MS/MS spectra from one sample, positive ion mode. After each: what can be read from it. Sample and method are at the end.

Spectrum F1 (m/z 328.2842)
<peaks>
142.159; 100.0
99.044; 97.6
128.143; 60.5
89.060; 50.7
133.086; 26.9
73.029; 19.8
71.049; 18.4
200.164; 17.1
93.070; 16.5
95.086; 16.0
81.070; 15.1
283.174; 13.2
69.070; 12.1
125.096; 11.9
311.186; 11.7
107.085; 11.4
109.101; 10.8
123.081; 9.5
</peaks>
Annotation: Tentative composition C19H38NO3+. (p = 0.90). Retention time: 211 s.
Peaks: 200.164 C11H22NO2+; 125.096 C8H13O+; 123.081 C8H11O+; 109.101 C8H13+; 107.085 C8H11+; 99.044 C5H7O2+; 95.086 C7H11+; 93.070 C7H9+; 81.070 C6H9+; 73.029 C3H5O2+; 71.049 C4H7O+; 69.070 C5H9+

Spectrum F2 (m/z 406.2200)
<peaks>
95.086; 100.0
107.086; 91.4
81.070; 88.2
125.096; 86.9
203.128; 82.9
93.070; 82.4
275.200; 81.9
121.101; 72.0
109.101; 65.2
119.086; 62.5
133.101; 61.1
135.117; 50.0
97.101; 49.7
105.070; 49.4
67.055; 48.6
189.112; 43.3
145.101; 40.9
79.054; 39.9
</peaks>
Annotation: Likely formula C22H28O6 ([M+NH4]+, ion C22H32NO6+). This scan alone may not settle the call. (p = 0.74). Retention time: 210 s.
Peaks: 275.200 C18H27O2+; 203.128 C10H19O4+; 189.112 C9H17O4+; 145.101 C11H13+; 135.117 C10H15+; 133.101 C10H13+; 125.096 C8H13O+; 121.101 C9H13+; 119.086 C9H11+; 109.101 C8H13+; 107.086 C8H11+; 105.070 C8H9+; 97.101 C7H13+; 95.086 C7H11+; 93.070 C7H9+; 81.070 C6H9+; 79.054 C6H7+; 67.055 C5H7+

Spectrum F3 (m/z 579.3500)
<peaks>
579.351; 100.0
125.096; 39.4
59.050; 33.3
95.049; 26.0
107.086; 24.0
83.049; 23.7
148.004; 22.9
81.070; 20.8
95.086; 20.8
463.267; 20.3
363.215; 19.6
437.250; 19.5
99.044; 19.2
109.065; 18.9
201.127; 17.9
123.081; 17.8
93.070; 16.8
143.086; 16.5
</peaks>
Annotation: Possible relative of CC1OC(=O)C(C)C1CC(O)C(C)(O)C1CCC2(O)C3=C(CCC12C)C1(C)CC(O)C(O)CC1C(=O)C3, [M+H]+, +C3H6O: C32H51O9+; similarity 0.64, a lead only. Tentative formulas, best first: C30H52NaO9+ (score 0.12, explains 95%). Fragments with one fitting formula: 143.086 C11H11+, 125.096 C8H13O+, 123.081 C8H11O+, 109.065 C7H9O+, 107.086 C8H11+, 99.044 C5H7O2+, 95.086 C7H11+, 95.049 C6H7O+, 93.070 C7H9+, 83.049 C5H7O+, 81.070 C6H9+, 59.050 C3H7O+. Retention time: 201 s.

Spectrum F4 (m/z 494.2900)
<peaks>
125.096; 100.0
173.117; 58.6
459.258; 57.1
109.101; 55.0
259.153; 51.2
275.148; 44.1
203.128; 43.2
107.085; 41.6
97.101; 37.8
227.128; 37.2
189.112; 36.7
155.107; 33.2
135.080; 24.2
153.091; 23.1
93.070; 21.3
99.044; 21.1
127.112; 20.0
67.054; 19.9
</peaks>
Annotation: Fragments with one fitting formula: 173.117 C9H17O3+, 155.107 C9H15O2+, 127.112 C8H15O+, 125.096 C8H13O+, 109.101 C8H13+, 107.085 C8H11+, 99.044 C5H7O2+, 97.101 C7H13+, 93.070 C7H9+, 67.054 C5H7+. Retention time: 208 s.

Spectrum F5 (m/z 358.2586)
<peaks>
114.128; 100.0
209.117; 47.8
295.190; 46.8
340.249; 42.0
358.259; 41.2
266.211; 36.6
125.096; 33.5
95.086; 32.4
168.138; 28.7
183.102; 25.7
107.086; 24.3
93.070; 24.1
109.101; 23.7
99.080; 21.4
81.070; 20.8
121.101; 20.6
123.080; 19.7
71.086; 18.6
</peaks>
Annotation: The ion is C19H36NO5+. This scan alone may not settle the call. (p = 0.91). Retention time: 211 s.
Peaks: 358.259 C19H36NO5+ precursor; 340.249 C19H34NO4+ (H2O lost); 295.190 C17H27O4+ (C2H9NO lost); 266.211 C16H28NO2+ (C3H8O3 lost); 183.102 C10H15O3+; 168.138 C10H18NO+; 125.096 C8H13O+; 123.080 C8H11O+; 121.101 C9H13+; 109.101 C8H13+; 107.086 C8H11+; 99.080 C6H11O+; 95.086 C7H11+; 93.070 C7H9+; 81.070 C6H9+; 71.086 C5H11+

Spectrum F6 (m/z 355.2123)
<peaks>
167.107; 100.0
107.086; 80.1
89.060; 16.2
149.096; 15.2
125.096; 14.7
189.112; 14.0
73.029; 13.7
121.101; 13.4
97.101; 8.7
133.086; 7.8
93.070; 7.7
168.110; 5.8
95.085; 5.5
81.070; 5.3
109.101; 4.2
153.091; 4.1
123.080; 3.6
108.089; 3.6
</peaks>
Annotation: Tentative composition C19H31O6+. (p = 0.64). Retention time: 208 s.
Peaks: 189.112 C9H17O4+; 167.107 C10H15O2+; 153.091 C9H13O2+; 149.096 C10H13O+; 133.086 C6H13O3+; 125.096 C8H13O+; 121.101 C9H13+; 109.101 C8H13+; 107.086 C8H11+; 97.101 C7H13+; 95.085 C7H11+; 93.070 C7H9+; 89.060 C4H9O2+; 81.070 C6H9+; 73.029 C3H5O2+

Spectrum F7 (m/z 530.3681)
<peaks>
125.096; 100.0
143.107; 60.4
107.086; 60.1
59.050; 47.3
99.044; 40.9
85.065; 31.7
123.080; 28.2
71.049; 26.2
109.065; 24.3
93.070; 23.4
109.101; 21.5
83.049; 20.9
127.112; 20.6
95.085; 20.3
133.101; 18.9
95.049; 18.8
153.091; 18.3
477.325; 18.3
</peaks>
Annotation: Likely formula C28H48O8 ([M+NH4]+, ion C28H52NO8+). (p = 0.77). Retention time: 207 s.
Peaks: 153.091 C9H13O2+; 143.107 C8H15O2+; 133.101 C10H13+; 127.112 C8H15O+; 125.096 C8H13O+; 123.080 C8H11O+; 109.101 C8H13+; 109.065 C7H9O+; 107.086 C8H11+; 99.044 C5H7O2+; 95.085 C7H11+; 95.049 C6H7O+; 93.070 C7H9+; 85.065 C5H9O+; 83.049 C5H7O+; 71.049 C4H7O+; 59.050 C3H7O+

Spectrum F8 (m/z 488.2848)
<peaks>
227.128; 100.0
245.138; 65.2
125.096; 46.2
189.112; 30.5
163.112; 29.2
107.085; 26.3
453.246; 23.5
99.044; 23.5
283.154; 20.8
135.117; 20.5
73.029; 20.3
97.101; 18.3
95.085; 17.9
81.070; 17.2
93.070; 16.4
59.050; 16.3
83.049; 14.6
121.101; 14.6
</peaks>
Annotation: Likely formula C24H38O9 ([M+NH4]+, ion C24H42NO9+). This ion alone may not settle the call. (p = 0.71). Retention time: 208 s.
Peaks: 453.246 C24H37O8+ (H2O + NH3 lost); 283.154 C15H23O5+; 245.138 C12H21O5+; 227.128 C12H19O4+; 189.112 C9H17O4+; 163.112 C11H15O+; 135.117 C10H15+; 125.096 C8H13O+; 121.101 C9H13+; 107.085 C8H11+; 99.044 C5H7O2+; 97.101 C7H13+; 95.085 C7H11+; 93.070 C7H9+; 83.049 C5H7O+; 81.070 C6H9+; 73.029 C3H5O2+; 59.050 C3H7O+

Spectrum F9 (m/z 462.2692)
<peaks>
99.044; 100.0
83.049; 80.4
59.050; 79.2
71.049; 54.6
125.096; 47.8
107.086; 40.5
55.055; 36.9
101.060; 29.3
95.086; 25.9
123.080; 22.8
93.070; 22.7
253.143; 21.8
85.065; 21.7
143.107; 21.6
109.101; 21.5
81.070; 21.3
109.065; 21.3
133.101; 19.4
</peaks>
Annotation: Likely formula C22H36O9 ([M+NH4]+, ion C22H40NO9+). (p = 0.74). Retention time: 200 s.
Peaks: 253.143 C14H21O4+; 143.107 C8H15O2+; 133.101 C10H13+; 125.096 C8H13O+; 123.080 C8H11O+; 109.101 C8H13+; 109.065 C7H9O+; 107.086 C8H11+; 101.060 C5H9O2+; 99.044 C5H7O2+; 95.086 C7H11+; 93.070 C7H9+; 85.065 C5H9O+; 83.049 C5H7O+; 81.070 C6H9+; 71.049 C4H7O+; 59.050 C3H7O+; 55.055 C4H7+

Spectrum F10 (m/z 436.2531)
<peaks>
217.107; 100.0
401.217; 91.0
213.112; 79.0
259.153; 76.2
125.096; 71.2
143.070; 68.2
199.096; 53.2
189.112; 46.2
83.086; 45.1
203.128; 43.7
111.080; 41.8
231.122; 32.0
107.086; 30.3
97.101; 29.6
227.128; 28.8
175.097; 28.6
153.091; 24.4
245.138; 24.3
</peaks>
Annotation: Tentative composition C20H38NO9+. Retention time: 198 s.
Peaks: 401.217 C20H33O8+ (H2O + NH3 lost); 259.153 C13H23O5+; 245.138 C12H21O5+; 231.122 C11H19O5+; 227.128 C12H19O4+; 217.107 C10H17O5+; 213.112 C11H17O4+; 203.128 C10H19O4+; 199.096 C10H15O4+; 189.112 C9H17O4+; 175.097 C8H15O4+; 153.091 C9H13O2+; 143.070 C7H11O3+; 125.096 C8H13O+; 111.080 C7H11O+; 107.086 C8H11+; 97.101 C7H13+; 83.086 C6H11+

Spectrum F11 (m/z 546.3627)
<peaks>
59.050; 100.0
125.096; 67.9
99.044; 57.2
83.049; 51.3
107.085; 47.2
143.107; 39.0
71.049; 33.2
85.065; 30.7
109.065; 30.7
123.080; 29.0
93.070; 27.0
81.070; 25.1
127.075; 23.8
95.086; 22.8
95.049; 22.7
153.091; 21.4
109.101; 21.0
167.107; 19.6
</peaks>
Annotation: Likely formula C28H48O9 ([M+NH4]+, ion C28H52NO9+). (p = 0.72). Retention time: 204 s.
Structure candidates for C28H48O9 [M+NH4]+, most likely first: 0.38 CC(=CC(=O)OCCCCCCCCCCC(=O)O)CC1OCC(CC2OC2C(C)C(C)O)C(O)C1O; 0.62 something else
Peaks: 167.107 C10H15O2+; 153.091 C9H13O2+; 143.107 C8H15O2+; 127.075 C7H11O2+; 125.096 C8H13O+; 123.080 C8H11O+; 109.101 C8H13+; 109.065 C7H9O+; 107.085 C8H11+; 99.044 C5H7O2+; 95.086 C7H11+; 95.049 C6H7O+; 93.070 C7H9+; 85.065 C5H9O+; 83.049 C5H7O+; 81.070 C6H9+; 71.049 C4H7O+; 59.050 C3H7O+

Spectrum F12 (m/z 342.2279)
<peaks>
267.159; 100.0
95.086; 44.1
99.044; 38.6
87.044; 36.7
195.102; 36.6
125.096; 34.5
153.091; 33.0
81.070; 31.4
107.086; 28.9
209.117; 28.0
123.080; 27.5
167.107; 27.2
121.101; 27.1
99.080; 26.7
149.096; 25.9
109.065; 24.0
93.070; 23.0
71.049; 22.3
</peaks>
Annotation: Tentative composition C18H32NO5+. This scan alone may not settle the call. (p = 0.89). Retention time: 199 s.
Peaks: 267.159 C15H23O4+ (C3H9NO lost); 209.117 C12H17O3+; 195.102 C11H15O3+; 167.107 C10H15O2+; 153.091 C9H13O2+; 149.096 C10H13O+; 125.096 C8H13O+; 123.080 C8H11O+; 121.101 C9H13+; 109.065 C7H9O+; 107.086 C8H11+; 99.080 C6H11O+; 99.044 C5H7O2+; 95.086 C7H11+; 93.070 C7H9+; 87.044 C4H7O2+; 81.070 C6H9+; 71.049 C4H7O+

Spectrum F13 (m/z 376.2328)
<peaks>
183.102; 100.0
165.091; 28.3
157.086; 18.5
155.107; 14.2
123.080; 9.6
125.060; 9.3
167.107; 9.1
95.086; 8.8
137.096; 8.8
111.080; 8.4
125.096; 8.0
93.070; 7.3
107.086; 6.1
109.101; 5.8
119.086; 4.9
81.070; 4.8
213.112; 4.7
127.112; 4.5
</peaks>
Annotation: Tentative formulas, best first: C18H34NO7+ (score 0.84, explains 100%). If C18H34NO7+: assigned ions: 213.112 C11H17O4+, 183.102 C10H15O3+, 167.107 C10H15O2+, 165.091 C10H13O2+, 157.086 C8H13O3+, 155.107 C9H15O2+, 137.096 C9H13O+, 127.112 C8H15O+, 125.096 C8H13O+, 125.060 C7H9O2+, 123.080 C8H11O+, 119.086 C9H11+, 111.080 C7H11O+, 109.101 C8H13+, 107.086 C8H11+, 95.086 C7H11+, 93.070 C7H9+, 81.070 C6H9+. Retention time: 207 s.

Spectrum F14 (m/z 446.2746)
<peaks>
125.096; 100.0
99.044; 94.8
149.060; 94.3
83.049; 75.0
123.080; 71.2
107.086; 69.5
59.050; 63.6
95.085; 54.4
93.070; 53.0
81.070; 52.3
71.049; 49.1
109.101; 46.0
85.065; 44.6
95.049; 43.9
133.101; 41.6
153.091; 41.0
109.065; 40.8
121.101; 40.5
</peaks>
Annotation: Likely formula C22H36O8 ([M+NH4]+, ion C22H40NO8+). (p = 0.89). Retention time: 203 s.
Peaks: 153.091 C9H13O2+; 149.060 C9H9O2+; 133.101 C10H13+; 125.096 C8H13O+; 123.080 C8H11O+; 121.101 C9H13+; 109.101 C8H13+; 109.065 C7H9O+; 107.086 C8H11+; 99.044 C5H7O2+; 95.085 C7H11+; 95.049 C6H7O+; 93.070 C7H9+; 85.065 C5H9O+; 83.049 C5H7O+; 81.070 C6H9+; 71.049 C4H7O+; 59.050 C3H7O+

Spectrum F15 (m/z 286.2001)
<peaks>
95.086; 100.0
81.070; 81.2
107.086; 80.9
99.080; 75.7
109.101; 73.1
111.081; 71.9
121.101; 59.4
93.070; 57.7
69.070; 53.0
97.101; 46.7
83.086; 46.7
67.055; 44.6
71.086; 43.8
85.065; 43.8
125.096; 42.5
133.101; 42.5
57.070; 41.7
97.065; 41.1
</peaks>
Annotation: Tentative composition C15H28NO4+. This scan alone may not settle the call. (p = 0.75). Retention time: 205 s.
Peaks: 133.101 C10H13+; 125.096 C8H13O+; 121.101 C9H13+; 111.081 C7H11O+; 109.101 C8H13+; 107.086 C8H11+; 99.080 C6H11O+; 97.101 C7H13+; 97.065 C6H9O+; 95.086 C7H11+; 93.070 C7H9+; 85.065 C5H9O+; 83.086 C6H11+; 81.070 C6H9+; 71.086 C5H11+; 69.070 C5H9+; 67.055 C5H7+; 57.070 C4H9+

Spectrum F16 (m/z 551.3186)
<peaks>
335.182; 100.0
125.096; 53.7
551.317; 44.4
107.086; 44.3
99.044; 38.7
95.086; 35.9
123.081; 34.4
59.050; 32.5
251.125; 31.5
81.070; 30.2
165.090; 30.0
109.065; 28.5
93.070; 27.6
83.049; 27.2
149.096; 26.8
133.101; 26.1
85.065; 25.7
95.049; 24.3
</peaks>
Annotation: Tentative composition C28H48NaO9+. This ion alone may not settle the call. (p = 0.70). Retention time: 204 s.
Peaks: 551.317 C28H48NaO9+ precursor; 335.182 C17H28NaO5+; 251.125 C12H20NaO4+; 165.090 C10H13O2+; 149.096 C10H13O+; 133.101 C10H13+; 125.096 C8H13O+; 123.081 C8H11O+; 109.065 C7H9O+; 107.086 C8H11+; 99.044 C5H7O2+; 95.086 C7H11+; 95.049 C6H7O+; 93.070 C7H9+; 85.065 C5H9O+; 83.049 C5H7O+; 81.070 C6H9+; 59.050 C3H7O+

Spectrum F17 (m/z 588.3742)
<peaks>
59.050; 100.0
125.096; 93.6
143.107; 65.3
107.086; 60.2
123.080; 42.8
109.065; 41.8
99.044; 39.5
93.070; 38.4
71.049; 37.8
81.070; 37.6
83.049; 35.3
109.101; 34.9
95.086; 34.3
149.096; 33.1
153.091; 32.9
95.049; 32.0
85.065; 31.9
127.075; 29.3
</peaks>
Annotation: Likely formula C30H50O10 ([M+NH4]+, ion C30H54NO10+). (p = 0.84). Retention time: 200 s.
Peaks: 153.091 C9H13O2+; 149.096 C10H13O+; 143.107 C8H15O2+; 127.075 C7H11O2+; 125.096 C8H13O+; 123.080 C8H11O+; 109.101 C8H13+; 109.065 C7H9O+; 107.086 C8H11+; 99.044 C5H7O2+; 95.086 C7H11+; 95.049 C6H7O+; 93.070 C7H9+; 85.065 C5H9O+; 83.049 C5H7O+; 81.070 C6H9+; 71.049 C4H7O+; 59.050 C3H7O+

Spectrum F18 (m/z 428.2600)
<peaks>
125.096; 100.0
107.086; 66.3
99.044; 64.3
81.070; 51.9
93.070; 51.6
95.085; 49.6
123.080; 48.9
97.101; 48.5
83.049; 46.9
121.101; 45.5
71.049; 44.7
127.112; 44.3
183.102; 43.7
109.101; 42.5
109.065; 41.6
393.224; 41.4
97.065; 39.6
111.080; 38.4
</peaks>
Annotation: Mass differences fit H2O + NH3 to 393.224. Fragments with one fitting formula: 127.112 C8H15O+, 125.096 C8H13O+, 121.101 C9H13+, 111.080 C7H11O+, 109.101 C8H13+, 109.065 C7H9O+, 107.086 C8H11+, 99.044 C5H7O2+, 97.101 C7H13+, 97.065 C6H9O+, 95.085 C7H11+, 93.070 C7H9+, 83.049 C5H7O+, 81.070 C6H9+, 71.049 C4H7O+. Retention time: 199 s.

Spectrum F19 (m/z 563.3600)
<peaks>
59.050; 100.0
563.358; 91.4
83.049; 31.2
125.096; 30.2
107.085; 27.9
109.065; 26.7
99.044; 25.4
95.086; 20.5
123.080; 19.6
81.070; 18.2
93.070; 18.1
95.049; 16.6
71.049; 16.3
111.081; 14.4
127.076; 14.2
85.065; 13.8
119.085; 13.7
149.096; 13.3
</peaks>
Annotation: Tentative formulas, best first: C32H51O8+ (score 0.19, explains 100%). Fragments with one fitting formula: 127.076 C7H11O2+, 123.080 C8H11O+, 119.085 C9H11+, 111.081 C7H11O+, 109.065 C7H9O+, 107.085 C8H11+, 99.044 C5H7O2+, 95.086 C7H11+, 95.049 C6H7O+, 93.070 C7H9+, 85.065 C5H9O+, 83.049 C5H7O+, 81.070 C6H9+, 71.049 C4H7O+, 59.050 C3H7O+. Retention time: 202 s.

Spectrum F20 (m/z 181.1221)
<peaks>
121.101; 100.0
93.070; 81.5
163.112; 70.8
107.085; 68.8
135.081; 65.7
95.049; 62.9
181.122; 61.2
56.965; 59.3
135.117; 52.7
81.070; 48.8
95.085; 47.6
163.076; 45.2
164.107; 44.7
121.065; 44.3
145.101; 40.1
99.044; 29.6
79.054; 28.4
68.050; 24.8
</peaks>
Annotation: Likely formula C11H16O2 ([M+H]+, ion C11H17O2+). (p = 0.87). Retention time: 206 s.
Peaks: 181.122 C11H17O2+ precursor; 163.112 C11H15O+ (H2O lost); 145.101 C11H13+ (2 H2O lost); 135.117 C10H15+ (CH2O2 lost); 135.081 C9H11O+ (C2H6O lost); 121.101 C9H13+ (C2H4O2 lost); 121.065 C8H9O+ (C3H8O lost); 107.085 C8H11+ (C3H6O2 lost); 99.044 C5H7O2+ (C6H10 lost); 95.085 C7H11+ (C4H6O2 lost); 95.049 C6H7O+ (C5H10O lost); 93.070 C7H9+ (C4H8O2 lost); 81.070 C6H9+; 79.054 C6H7+

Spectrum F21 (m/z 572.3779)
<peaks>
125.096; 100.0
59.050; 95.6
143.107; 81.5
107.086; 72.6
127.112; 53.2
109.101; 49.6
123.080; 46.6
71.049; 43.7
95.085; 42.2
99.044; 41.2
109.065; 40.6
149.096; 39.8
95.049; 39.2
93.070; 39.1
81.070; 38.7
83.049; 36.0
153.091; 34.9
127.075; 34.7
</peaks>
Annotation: [M+NH4]+ of C30H50O9; a weak lead is CC(CCC(=O)O)C1CCC2C3CCC4CC(OC5OC(CO)C(O)C(O)C5O)CCC4(C)C3CC(O)C12C or something close to it. This scan alone may not settle the call. (p = 0.51). Retention time: 201 s.
Structure candidates for C30H50O9 [M+NH4]+, most likely first: 0.19 CC(CCC(=O)O)C1CCC2C3CCC4CC(OC5OC(CO)C(O)C(O)C5O)CCC4(C)C3CC(O)C12C; 0.08 CC(CCC(=O)O)C1CCC2C3CC(OC4OC(CO)C(O)C(O)C4O)C4CC(O)CCC4(C)C3CCC12C; 0.06 chenodeoxycholic acid-3-O-glucoside, CC(CCC(=O)O)C1CCC2C3C(O)CC4CC(OC5OC(CO)C(O)C(O)C5O)CCC4(C)C3CCC12C; 0.67 something else
Peaks: 153.091 C9H13O2+; 149.096 C10H13O+; 143.107 C8H15O2+; 127.112 C8H15O+; 127.075 C7H11O2+; 125.096 C8H13O+; 123.080 C8H11O+; 109.101 C8H13+; 109.065 C7H9O+; 107.086 C8H11+; 99.044 C5H7O2+; 95.085 C7H11+; 95.049 C6H7O+; 93.070 C7H9+; 83.049 C5H7O+; 81.070 C6H9+; 71.049 C4H7O+; 59.050 C3H7O+

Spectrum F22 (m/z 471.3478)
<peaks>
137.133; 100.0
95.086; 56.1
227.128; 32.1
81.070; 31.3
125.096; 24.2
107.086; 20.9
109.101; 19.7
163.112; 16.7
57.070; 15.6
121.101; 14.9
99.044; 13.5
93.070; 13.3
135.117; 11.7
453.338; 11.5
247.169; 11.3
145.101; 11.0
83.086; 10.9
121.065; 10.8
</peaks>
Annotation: Likely formula C30H46O4 ([M+H]+, ion C30H47O4+). Likely class: Prenol lipids. This scan alone may not settle the call. (p = 0.80). Retention time: 210 s.
Structure candidates for C30H46O4 [M+H]+, most likely first: 0.08 C=C(C)C1CCC2(C(=O)O)CCC3(C)C(CCC4C5(C)CCC(=O)C(C)(C)C5C(O)CC43C)C12; 0.06 Gypsogenin, CC1(C)CCC2(C(=O)O)CCC3(C)C(=CCC4C5(C)CCC(O)C(C)(C=O)C5CCC43C)C2C1; 0.86 something else
Peaks: 453.338 C30H45O3+ (H2O lost); 247.169 C16H23O2+; 227.128 C12H19O4+; 163.112 C11H15O+; 145.101 C11H13+; 137.133 C10H17+; 135.117 C10H15+; 125.096 C8H13O+; 121.101 C9H13+; 121.065 C8H9O+; 109.101 C8H13+; 107.086 C8H11+; 99.044 C5H7O2+; 95.086 C7H11+; 93.070 C7H9+; 83.086 C6H11+; 81.070 C6H9+; 57.070 C4H9+

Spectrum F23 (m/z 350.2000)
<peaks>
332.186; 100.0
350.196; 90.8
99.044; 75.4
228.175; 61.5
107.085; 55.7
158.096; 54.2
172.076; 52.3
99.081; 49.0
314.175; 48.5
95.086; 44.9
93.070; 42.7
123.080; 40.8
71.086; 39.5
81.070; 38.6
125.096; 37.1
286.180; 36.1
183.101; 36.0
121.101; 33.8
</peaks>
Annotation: Fragments with one fitting formula: 158.096 C11H12N+, 125.096 C8H13O+, 123.080 C8H11O+, 121.101 C9H13+, 107.085 C8H11+, 99.081 C6H11O+, 99.044 C5H7O2+, 95.086 C7H11+, 93.070 C7H9+, 81.070 C6H9+, 71.086 C5H11+. Retention time: 203 s.

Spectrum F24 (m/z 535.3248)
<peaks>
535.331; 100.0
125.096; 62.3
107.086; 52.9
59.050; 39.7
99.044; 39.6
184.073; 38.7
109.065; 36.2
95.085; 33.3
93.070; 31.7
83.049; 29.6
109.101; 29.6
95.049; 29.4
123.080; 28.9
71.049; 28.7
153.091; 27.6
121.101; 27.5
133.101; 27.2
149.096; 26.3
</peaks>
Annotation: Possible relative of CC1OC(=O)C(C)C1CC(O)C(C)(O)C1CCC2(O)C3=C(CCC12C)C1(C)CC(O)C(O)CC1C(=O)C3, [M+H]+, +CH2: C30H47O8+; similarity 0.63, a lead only. Tentative formulas, best first: C30H47O8+ (score 0.45, explains 100%). Fragments with one fitting formula: 149.096 C10H13O+, 133.101 C10H13+, 125.096 C8H13O+, 123.080 C8H11O+, 121.101 C9H13+, 109.101 C8H13+, 107.086 C8H11+, 99.044 C5H7O2+, 95.085 C7H11+, 93.070 C7H9+, 83.049 C5H7O+, 71.049 C4H7O+, 59.050 C3H7O+. Retention time: 202 s.

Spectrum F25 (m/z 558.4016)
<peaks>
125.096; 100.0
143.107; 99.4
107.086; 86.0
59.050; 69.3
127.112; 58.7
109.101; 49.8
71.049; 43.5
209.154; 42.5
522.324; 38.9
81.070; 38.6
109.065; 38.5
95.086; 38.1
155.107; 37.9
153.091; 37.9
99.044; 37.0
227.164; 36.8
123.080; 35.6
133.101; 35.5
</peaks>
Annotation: Tentative formulas, best first: C30H56NO8+ (score 0.11, explains 91%). Fragments with one fitting formula: 155.107 C9H15O2+, 143.107 C8H15O2+, 133.101 C10H13+, 127.112 C8H15O+, 125.096 C8H13O+, 123.080 C8H11O+, 109.101 C8H13+, 109.065 C7H9O+, 107.086 C8H11+, 99.044 C5H7O2+, 95.086 C7H11+, 81.070 C6H9+, 71.049 C4H7O+, 59.050 C3H7O+. Retention time: 209 s.

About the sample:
Source given for the study: environmental samples
Instrument: Q Exactive
Preparation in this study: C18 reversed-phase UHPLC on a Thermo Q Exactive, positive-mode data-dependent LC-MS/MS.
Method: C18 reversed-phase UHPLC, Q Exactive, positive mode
Dataset: EMP 500 Metabolomics
